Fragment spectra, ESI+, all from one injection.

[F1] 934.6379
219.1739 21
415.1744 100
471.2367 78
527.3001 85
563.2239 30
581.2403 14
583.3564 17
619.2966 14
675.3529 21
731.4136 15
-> Tentatively CC(C)(C)c1cc(CCC(=O)OCC(CO)(COC(=O)CCc2cc(C(C)(C)C)c(O)c(C(C)(C)C)c2)COC(=O)CCc2cc(C(C)(C)C)c(O)c(C(C)(C)C)c2)cc(C(C)(C)C)c1O (C56H84O10, [M+NH4]+). Observed at 2586 s.
Peak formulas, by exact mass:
  m/z 581.2403 C32H37O10+
  m/z 527.3001 C31H43O7+
  m/z 471.2367 C27H35O7+
  m/z 415.1744 C23H27O7+
  m/z 219.1739 C15H23O+
Chance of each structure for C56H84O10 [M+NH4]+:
  0.67 CC(C)(C)c1cc(CCC(=O)OCC(CO)(COC(=O)CCc2cc(C(C)(C)C)c(O)c(C(C)(C)C)c2)COC(=O)CCc2cc(C(C)(C)C)c(O)c(C(C)(C)C)c2)cc(C(C)(C)C)c1O
  0.33 none of these

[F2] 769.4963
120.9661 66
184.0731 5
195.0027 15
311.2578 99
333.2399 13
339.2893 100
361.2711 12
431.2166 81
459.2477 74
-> Ion formula probably C40H75NaO10P+. Observed at 2591 s.
Peak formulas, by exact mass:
  m/z 361.2711 C21H38NaO3+
  m/z 339.2893 C21H39O3+
  m/z 333.2399 C19H34NaO3+
  m/z 311.2578 C19H35O3+
  m/z 195.0027 C3H9NaO6P+

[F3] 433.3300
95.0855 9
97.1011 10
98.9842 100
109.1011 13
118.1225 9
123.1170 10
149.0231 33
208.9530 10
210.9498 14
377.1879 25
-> Ion formula probably C27H45O4+. This scan alone may not settle the call. Observed at 2596 s.

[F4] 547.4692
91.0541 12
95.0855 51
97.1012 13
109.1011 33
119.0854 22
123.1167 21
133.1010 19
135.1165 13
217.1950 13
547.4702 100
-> Ion formula probably C35H63O4+. Observed at 2598 s.
Peak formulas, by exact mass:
  m/z 547.4702 C35H63O4+ (precursor)
  m/z 217.1950 C16H25+
  m/z 135.1165 C10H15+
  m/z 133.1010 C10H13+
  m/z 123.1167 C9H15+
  m/z 119.0854 C9H11+
  m/z 109.1011 C8H13+
  m/z 97.1012 C7H13+
  m/z 95.0855 C7H11+
  m/z 91.0541 C7H7+

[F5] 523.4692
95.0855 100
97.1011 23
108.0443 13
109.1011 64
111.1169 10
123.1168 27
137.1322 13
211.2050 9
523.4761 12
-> Ion formula probably C33H63O4+. Observed at 2601 s.
Peak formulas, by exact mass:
  m/z 523.4761 C33H63O4+ (precursor)
  m/z 211.2050 C14H27O+
  m/z 137.1322 C10H17+
  m/z 123.1168 C9H15+
  m/z 111.1169 C8H15+
  m/z 109.1011 C8H13+
  m/z 97.1011 C7H13+
  m/z 95.0855 C7H11+

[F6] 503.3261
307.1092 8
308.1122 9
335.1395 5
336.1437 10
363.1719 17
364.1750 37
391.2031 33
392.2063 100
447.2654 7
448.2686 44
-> Likely formula C30H47O4P ([M+H]+, ion C30H48O4P+). Much of the strong signal is not assigned to this ion. Observed at 2605 s.

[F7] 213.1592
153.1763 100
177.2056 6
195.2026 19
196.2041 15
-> Ion formula probably C11H21N2O2+. Much of the strong signal is not assigned to this ion. Observed at 2625 s.

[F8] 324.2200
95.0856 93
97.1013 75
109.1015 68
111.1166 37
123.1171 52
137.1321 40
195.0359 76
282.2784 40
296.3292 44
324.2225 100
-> Low-mass fragments fit 137.1321 C10H17+, 123.1171 C9H15+, 111.1166 C8H15+, 109.1015 C8H13+, 97.1013 C7H13+, 95.0856 C7H11+. No formula scored well. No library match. Observed at 2625 s.

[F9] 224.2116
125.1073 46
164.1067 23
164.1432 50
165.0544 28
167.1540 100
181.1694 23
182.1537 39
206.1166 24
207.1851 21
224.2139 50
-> Likely formula C13H25N3 ([M+H]+, ion C13H26N3+). This scan alone may not settle the call. Observed at 2626 s.
Peak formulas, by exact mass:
  m/z 224.2139 C13H26N3+ (precursor)
  m/z 207.1851 C13H23N2+ loss of NH3
  m/z 181.1694 C11H21N2+ loss of C2H5N
  m/z 167.1540 C10H19N2+ loss of C3H7N
  m/z 164.1432 C11H18N+ loss of C2H8N2
  m/z 125.1073 C7H13N2+ loss of C6H13N

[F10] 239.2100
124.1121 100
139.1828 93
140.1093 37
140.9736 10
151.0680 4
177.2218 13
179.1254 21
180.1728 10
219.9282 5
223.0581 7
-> The ion is C14H27N2O+. This scan alone may not settle the call. Much of the strong signal is not assigned to this ion. Observed at 2628 s.

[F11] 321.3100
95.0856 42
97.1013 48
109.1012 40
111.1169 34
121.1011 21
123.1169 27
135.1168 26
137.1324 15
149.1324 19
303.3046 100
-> Low-mass fragments fit 121.1011 C9H13+, 111.1169 C8H15+, 109.1012 C8H13+, 97.1013 C7H13+, 95.0856 C7H11+. No formula scored well. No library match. Observed at 2630 s.

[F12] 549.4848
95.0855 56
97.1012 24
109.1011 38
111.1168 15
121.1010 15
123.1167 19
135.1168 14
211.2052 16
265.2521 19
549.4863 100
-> Likely formula C35H66O5 ([M+H-H2O]+, ion C35H65O4+). Class: Glycerolipids. Observed at 2648 s.
Peak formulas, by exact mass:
  m/z 549.4863 C35H65O4+ (precursor)
  m/z 265.2521 C18H33O+
  m/z 211.2052 C14H27O+
  m/z 135.1168 C10H15+
  m/z 123.1167 C9H15+
  m/z 121.1010 C9H13+
  m/z 111.1168 C8H15+
  m/z 109.1011 C8H13+
  m/z 97.1012 C7H13+
  m/z 95.0855 C7H11+

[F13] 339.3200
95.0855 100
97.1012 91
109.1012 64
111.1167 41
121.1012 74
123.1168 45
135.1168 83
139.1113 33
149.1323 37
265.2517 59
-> Low-mass fragments fit 135.1168 C10H15+, 123.1168 C9H15+, 121.1012 C9H13+, 111.1167 C8H15+, 109.1012 C8H13+, 97.1012 C7H13+, 95.0855 C7H11+. No formula scored well. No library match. Observed at 2648 s.

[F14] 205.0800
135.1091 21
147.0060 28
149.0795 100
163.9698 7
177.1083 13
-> Tentatively dacarbazine, CN(C)N=Nc1[nH]cnc1C(N)=O (C6H10N6O, [M+Na]+). Observed at 2649 s.
Peak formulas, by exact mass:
  m/z 149.0795 C5H10N4Na+ loss of CN2O

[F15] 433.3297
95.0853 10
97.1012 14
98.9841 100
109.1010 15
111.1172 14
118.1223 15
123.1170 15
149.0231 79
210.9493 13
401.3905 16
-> Ion formula probably C27H45O4+. Observed at 2651 s.

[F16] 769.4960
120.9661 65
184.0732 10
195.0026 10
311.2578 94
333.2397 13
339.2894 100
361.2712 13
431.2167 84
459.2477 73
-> Ion formula probably C40H75NaO10P+. Observed at 2652 s.
Peak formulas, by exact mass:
  m/z 361.2712 C21H38NaO3+
  m/z 339.2894 C21H39O3+
  m/z 333.2397 C19H34NaO3+
  m/z 311.2578 C19H35O3+
  m/z 195.0026 C3H9NaO6P+
  m/z 184.0732 C9H12O4+•

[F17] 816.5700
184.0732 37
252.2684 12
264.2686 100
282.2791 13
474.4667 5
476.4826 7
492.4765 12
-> A weak lead: PC 36:3;O2, C44H82NO10P, [M+H]+. This scan alone may not settle the call. Observed at 2658 s.
Peak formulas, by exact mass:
  m/z 492.4765 C32H62NO2+
  m/z 476.4826 C32H62NO+
  m/z 474.4667 C32H60NO+
  m/z 282.2791 C18H36NO+
  m/z 264.2686 C18H34N+
  m/z 252.2684 C17H34N+
  m/z 184.0732 C5H15NO4P+

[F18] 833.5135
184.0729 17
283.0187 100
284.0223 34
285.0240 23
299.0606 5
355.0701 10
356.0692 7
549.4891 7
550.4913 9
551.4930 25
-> Ion formula probably C41H79NaO13P+. Observed at 2660 s.
Peak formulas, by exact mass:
  m/z 549.4891 C35H65O4+
  m/z 283.0187 C6H13NaO9P+
  m/z 184.0729 C9H12O4+•

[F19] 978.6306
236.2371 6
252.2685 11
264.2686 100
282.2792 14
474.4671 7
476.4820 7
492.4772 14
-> [M+H-H2O]+ of C50H93NO18; a weak lead is iGb3Cer d18:1/14:0, CCCCCCCCCCCCCC=CC(O)C(COC1OC(CO)C(OC2OC(CO)C(O)C(OC3OC(CO)C(O)C(O)C3O)C2O)C(O)C1O)NC(=O)CCCCCCCCCCCCC or something close to it. Class: Sphingolipids. Observed at 2665 s.
Peak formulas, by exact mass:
  m/z 492.4772 C32H62NO2+
  m/z 476.4820 C32H62NO+
  m/z 474.4671 C32H60NO+
  m/z 282.2792 C18H36NO+
  m/z 264.2686 C18H34N+
  m/z 252.2685 C17H34N+
  m/z 236.2371 C16H30N+
Chance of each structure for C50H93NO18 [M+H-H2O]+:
  0.24 CCCCCCCCCCCCCC=CC(O)C(COC1OC(CO)C(OC2OC(CO)C(OC3OC(CO)C(O)C(O)C3O)C(O)C2O)C(O)C1O)NC(=O)CCCCCCCCCCCCC
  0.14 iGb3Cer d18:1/14:0, CCCCCCCCCCCCCC=CC(O)C(COC1OC(CO)C(OC2OC(CO)C(O)C(OC3OC(CO)C(O)C(O)C3O)C2O)C(O)C1O)NC(=O)CCCCCCCCCCCCC
  0.62 none of these

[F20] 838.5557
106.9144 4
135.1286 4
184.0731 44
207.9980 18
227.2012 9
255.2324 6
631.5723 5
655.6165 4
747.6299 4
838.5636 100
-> Ion formula probably C46H81NO10P+. Observed at 2668 s.
Peak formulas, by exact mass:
  m/z 838.5636 C46H81NO10P+ (precursor)
  m/z 255.2324 C16H31O2+
  m/z 227.2012 C14H27O2+
  m/z 184.0731 C5H15NO4P+

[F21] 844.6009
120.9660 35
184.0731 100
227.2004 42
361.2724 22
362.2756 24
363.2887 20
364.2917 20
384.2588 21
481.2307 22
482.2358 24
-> A weak lead: PS 40:2, C46H86NO10P, [M+H]+. Observed at 2672 s.
Peak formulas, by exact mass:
  m/z 363.2887 C23H39O3+
  m/z 361.2724 C23H37O3+
  m/z 227.2004 C14H27O2+
  m/z 184.0731 C5H15NO4P+

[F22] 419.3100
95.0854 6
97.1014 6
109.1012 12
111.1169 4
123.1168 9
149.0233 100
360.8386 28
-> Low-mass fragments fit 123.1168 C9H15+, 109.1012 C8H13+, 97.1014 C7H13+, 95.0854 C7H11+. No formula scored well. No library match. Observed at 2675 s.

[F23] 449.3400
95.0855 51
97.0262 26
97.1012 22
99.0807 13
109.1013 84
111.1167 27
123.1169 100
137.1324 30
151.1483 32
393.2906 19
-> Tentative formulas, best first: C31H45O2+ (86% of fragment height). Assuming C31H45O2+: fragment formulas: 151.1483 C11H19+, 137.1324 C10H17+, 123.1169 C9H15+, 111.1167 C8H15+, 109.1013 C8H13+, 99.0807 C6H11O+, 97.1012 C7H13+, 95.0855 C7H11+. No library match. Observed at 2681 s.

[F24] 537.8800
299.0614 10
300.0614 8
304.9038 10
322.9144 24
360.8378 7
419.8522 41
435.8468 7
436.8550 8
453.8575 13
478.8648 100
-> Reads as inorganic or metal-containing ion. Observed at 2691 s.

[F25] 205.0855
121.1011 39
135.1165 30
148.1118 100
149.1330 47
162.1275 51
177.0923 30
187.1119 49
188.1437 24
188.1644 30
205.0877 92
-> Ion formula probably C12H13O3+. The call may need more than this one scan. Observed at 2712 s.

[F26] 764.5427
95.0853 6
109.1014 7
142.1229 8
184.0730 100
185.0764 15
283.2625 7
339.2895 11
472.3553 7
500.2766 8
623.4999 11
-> Probably PC 32:1;O2, C40H78NO10P, as [M+H]+. Observed at 2713 s.
Peak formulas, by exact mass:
  m/z 623.4999 C34H72O7P+ loss of C6H7NO3
  m/z 472.3553 C26H51NO4P+
  m/z 339.2895 C21H39O3+
  m/z 283.2625 C18H35O2+
  m/z 184.0730 C5H15NO4P+
  m/z 142.1229 C8H16NO+
  m/z 109.1014 C8H13+
  m/z 95.0853 C7H11+

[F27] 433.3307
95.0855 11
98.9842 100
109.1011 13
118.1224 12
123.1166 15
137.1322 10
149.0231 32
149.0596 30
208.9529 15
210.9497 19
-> Ion formula probably C27H45O4+. This scan alone may not settle the call. Observed at 2727 s.

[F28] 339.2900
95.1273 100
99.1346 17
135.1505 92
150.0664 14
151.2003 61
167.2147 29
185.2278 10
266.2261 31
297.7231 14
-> The ion is C21H39O3+. This scan alone may not settle the call. Much of the strong signal is not assigned to this ion. Observed at 2739 s.

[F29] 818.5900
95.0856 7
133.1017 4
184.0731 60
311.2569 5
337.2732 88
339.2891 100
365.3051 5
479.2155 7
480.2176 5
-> Ion formula probably C44H85NO10P+. Observed at 2742 s.
Peak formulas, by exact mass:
  m/z 365.3051 C23H41O3+
  m/z 339.2891 C21H39O3+
  m/z 337.2732 C21H37O3+
  m/z 311.2569 C19H35O3+
  m/z 184.0731 C5H15NO4P+
  m/z 133.1017 C10H13+
  m/z 95.0856 C7H11+

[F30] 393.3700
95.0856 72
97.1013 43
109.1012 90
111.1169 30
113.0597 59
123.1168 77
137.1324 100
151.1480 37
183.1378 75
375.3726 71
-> Ion formula probably C26H49O2+. Observed at 2743 s.
Peak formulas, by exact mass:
  m/z 183.1378 C11H19O2+
  m/z 151.1480 C11H19+
  m/z 137.1324 C10H17+
  m/z 123.1168 C9H15+
  m/z 113.0597 C6H9O2+
  m/z 111.1169 C8H15+
  m/z 109.1012 C8H13+
  m/z 97.1013 C7H13+
  m/z 95.0856 C7H11+

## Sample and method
Sample origin: Homo sapiens
Acquired on: LTQ Orbitrap Velos
Study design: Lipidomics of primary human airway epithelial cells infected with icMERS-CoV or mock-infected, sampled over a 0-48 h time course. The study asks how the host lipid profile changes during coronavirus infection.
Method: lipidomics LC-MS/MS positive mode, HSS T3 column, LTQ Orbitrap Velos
Material: primary human airway epithelial cells
Time: 0 h
Treatment: mock infection
Data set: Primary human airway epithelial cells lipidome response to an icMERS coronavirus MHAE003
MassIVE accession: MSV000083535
